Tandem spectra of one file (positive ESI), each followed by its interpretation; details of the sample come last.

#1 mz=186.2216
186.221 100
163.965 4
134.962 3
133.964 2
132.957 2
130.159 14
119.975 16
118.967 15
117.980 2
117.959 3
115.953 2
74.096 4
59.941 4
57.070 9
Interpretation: Composition C12H28N+; not identified further. tR 7.1 min.

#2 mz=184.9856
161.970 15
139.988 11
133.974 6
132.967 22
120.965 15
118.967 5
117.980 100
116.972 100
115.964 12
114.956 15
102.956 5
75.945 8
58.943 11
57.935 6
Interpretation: Reads as inorganic or metal-containing ion. Estimated probability 0.80. tR 7.2 min.

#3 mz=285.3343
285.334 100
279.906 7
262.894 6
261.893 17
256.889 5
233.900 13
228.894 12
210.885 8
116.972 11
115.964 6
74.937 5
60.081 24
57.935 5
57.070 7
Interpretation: Composition C19H42N+; not identified further. What was isolated is the M+1 isotope of that ion. tR 7.1 min.

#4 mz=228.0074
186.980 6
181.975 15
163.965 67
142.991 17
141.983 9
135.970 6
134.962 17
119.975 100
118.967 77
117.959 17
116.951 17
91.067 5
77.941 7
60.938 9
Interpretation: Reads as inorganic or metal-containing ion. Estimated probability 0.80. tR 7.0 min.

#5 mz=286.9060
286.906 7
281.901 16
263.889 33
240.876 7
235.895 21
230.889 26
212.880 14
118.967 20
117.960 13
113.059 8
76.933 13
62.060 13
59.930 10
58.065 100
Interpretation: Reads as inorganic or metal-containing ion. Estimated probability 0.65. tR 7.1 min.

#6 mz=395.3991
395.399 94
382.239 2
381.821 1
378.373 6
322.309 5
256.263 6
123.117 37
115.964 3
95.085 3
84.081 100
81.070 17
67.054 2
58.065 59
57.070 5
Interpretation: Likely N-(2,2,6,6-tetramethylpiperidin-4-yl)hexadecanamide, CCCCCCCCCCCCCCCC(=O)NC1CC(C)(C)NC(C)(C)C1 or a close isomer (C25H50N2O, [M+H]+). Likely class: Fatty Acyls. Estimated probability 0.71. tR 7.1 min.
Peak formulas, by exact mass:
  57.070: C4H9+
  58.065: C3H8N+
  81.070: C6H9+
  84.081: C5H10N+
  123.117: C9H15+
  256.263: C16H34NO+
  322.309: C21H40NO+ (C4H11N lost)
  378.373: C25H48NO+ (NH3 lost)
  395.399: C25H51N2O+ precursor
Candidates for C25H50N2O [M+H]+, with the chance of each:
  0.71 N-(2,2,6,6-tetramethylpiperidin-4-yl)hexadecanamide, CCCCCCCCCCCCCCCC(=O)NC1CC(C)(C)NC(C)(C)C1
  0.29 none of these

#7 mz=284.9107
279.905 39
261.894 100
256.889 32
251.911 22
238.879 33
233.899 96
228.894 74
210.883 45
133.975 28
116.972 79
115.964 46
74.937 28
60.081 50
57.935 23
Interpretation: Reads as inorganic or metal-containing ion. Estimated probability 0.80. tR 7.2 min.

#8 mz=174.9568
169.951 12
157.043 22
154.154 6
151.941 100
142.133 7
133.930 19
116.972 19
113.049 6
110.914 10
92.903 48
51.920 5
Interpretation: Reads as inorganic or metal-containing ion. Estimated probability 0.80. tR 7.1 min.

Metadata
Instrument: Q Exactive
Run details: run type: blank
Project: BAAT knockout mouse metabolome
Tags: Mouse, bile acid, BAAT
MassIVE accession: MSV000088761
